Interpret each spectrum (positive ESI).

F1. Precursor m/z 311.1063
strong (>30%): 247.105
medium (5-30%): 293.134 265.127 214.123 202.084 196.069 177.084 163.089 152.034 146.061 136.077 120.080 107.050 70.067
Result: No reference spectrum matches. No confident formula. Fragments with one fitting formula: 136.077 C8H10NO+. It comes off at 1.8 min.

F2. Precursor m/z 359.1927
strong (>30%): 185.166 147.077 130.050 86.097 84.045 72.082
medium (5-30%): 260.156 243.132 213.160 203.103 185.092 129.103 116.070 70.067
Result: Tentative composition C15H27N4O6+. Estimated probability 0.50. It comes off at 1.9 min.
Fragment ions: m/z 84.045 C4H6NO+; m/z 86.097 C5H12N+; m/z 116.070 C5H10NO2+; m/z 129.103 C6H13N2O+; m/z 130.050 C5H8NO3+; m/z 147.077 C5H11N2O3+; m/z 185.092 C8H13N2O3+ loss of C7H14N2O3; m/z 185.166 C10H21N2O+ loss of C5H6N2O5; m/z 203.103 C8H15N2O4+ loss of C7H12N2O2; m/z 213.160 C11H21N2O2+ loss of C4H6N2O4

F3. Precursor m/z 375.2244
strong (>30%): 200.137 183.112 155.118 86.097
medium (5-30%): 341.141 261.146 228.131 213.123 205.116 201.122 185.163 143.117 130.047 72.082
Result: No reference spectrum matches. No confident formula. Fragments with one fitting formula: 86.097 C5H12N+, 72.082 C4H10N+. It comes off at 1.9 min.

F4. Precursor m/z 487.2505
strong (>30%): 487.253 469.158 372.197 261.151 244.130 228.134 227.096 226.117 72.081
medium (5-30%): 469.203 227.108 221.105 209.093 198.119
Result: The ion at 244.130 would be the monomer if this is a proton-bound dimer. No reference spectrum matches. No confident formula. Fragments with one fitting formula: 72.081 C4H10N+. It comes off at 1.9 min.

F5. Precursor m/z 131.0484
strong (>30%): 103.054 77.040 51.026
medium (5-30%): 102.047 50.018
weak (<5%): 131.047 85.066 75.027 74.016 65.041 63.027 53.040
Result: Tentative composition C9H7O+. The call may need more than this one scan. Much of the strong signal is not assigned to this ion. It comes off at 2.0 min.

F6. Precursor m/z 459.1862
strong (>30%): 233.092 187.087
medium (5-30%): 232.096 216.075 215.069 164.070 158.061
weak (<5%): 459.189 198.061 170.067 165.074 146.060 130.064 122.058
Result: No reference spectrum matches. Candidate ion formulas, none certain: C22H27N4O7+, score 0.15. It comes off at 2.0 min.

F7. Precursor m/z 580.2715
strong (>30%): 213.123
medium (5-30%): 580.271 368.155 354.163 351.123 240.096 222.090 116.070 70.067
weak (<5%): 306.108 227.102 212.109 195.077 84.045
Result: C25H38N7O9+; most likely C25H37N7O9 as [M+H]+. No structure assigned. A better scan would help confirm this. Estimated probability 0.84. It comes off at 2.0 min.
Fragment ions: m/z 84.045 C4H6NO+; m/z 116.070 C5H10NO2+; m/z 195.077 C9H11N2O3+; m/z 212.109 C14H14NO+; m/z 213.123 C10H17N2O3+; m/z 227.102 C10H15N2O4+; m/z 306.108 C14H16N3O5+; m/z 580.271 C25H38N7O9+ precursor
Candidates for C25H37N7O9 [M+H]+, with the chance of each: NC(=O)CCC(NC(=O)C1CCCN1C(=O)C1CCC(=O)N1)C(=O)NC(CCC(N)=O)C(=O)N1CCCC1C(=O)O (in silico) 0.14; something else 0.86

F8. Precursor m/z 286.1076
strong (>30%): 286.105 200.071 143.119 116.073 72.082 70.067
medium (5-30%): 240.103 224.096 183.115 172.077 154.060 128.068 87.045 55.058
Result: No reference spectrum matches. No confident formula. Neutral losses: CH2O2 to 240.103. Fragments with one fitting formula: 143.119 C7H15N2O+, 87.045 C4H7O2+, 72.082 C4H10N+. It comes off at 2.0 min.

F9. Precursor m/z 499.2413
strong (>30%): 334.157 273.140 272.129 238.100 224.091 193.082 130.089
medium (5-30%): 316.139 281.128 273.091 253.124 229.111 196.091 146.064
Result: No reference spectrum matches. No confident formula. It comes off at 2.0 min.

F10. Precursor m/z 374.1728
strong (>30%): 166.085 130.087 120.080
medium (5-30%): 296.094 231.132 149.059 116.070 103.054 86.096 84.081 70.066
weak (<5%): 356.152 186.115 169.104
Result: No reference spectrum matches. No confident formula. Fragments with one fitting formula: 130.087 C6H12NO2+, 116.070 C5H10NO2+, 103.054 C8H7+, 86.096 C5H12N+, 84.081 C5H10N+, 70.066 C4H8N+. It comes off at 2.0 min.

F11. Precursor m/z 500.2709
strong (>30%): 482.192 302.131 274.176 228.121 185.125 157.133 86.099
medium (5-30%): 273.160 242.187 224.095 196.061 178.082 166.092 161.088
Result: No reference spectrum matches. No confident formula. It comes off at 2.0 min.

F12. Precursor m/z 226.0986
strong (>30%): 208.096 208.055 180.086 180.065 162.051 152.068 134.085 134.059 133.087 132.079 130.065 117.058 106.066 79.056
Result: Tentative composition C11H14NO4+. What was isolated is the M+2 isotope of that ion. It comes off at 2.1 min.

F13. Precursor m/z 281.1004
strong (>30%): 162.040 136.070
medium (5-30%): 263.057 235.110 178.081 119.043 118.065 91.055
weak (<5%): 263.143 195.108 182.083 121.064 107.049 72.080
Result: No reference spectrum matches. No confident formula. Fragments with one fitting formula: 118.065 C8H8N+, 91.055 C7H7+. It comes off at 2.1 min.

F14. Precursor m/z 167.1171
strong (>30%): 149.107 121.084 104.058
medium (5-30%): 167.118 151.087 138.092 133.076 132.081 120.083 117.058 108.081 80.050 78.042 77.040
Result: C9H15N2O+; most likely C9H14N2O as [M+H]+. No structure assigned. Estimated probability 0.88. It comes off at 2.1 min.
Fragment ions: m/z 80.050 C5H6N+ loss of C4H9NO; m/z 108.081 C7H10N+ loss of C2H5NO; m/z 117.058 C8H7N+•; m/z 132.081 C9H10N+ loss of H2O + NH3; m/z 133.076 C8H9N2+ loss of CH6O; m/z 138.092 C8H12NO+ loss of CH3N; m/z 149.107 C9H13N2+ loss of H2O; m/z 151.087 C8H11N2O+ loss of CH4; m/z 167.118 C9H15N2O+ precursor

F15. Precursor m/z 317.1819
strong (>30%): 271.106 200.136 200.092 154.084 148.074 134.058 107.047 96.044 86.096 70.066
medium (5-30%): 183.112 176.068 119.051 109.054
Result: C13H25N4O5+; most likely C13H24N4O5 as [M+H]+. No structure assigned. A better scan would help confirm this. Estimated probability 0.84. It comes off at 2.1 min.
Fragment ions: m/z 70.066 C4H8N+; m/z 86.096 C5H12N+; m/z 96.044 C5H6NO+; m/z 154.084 C6H10N4O+•; m/z 183.112 C9H15N2O2+ loss of C4H10N2O3; m/z 200.092 C9H14NO4+ loss of C4H11N3O

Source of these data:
Source given for the study: vinegar
Acquired on: Agilent 5977B,  TripleTOF5600
Material: commercial vinegar
Study: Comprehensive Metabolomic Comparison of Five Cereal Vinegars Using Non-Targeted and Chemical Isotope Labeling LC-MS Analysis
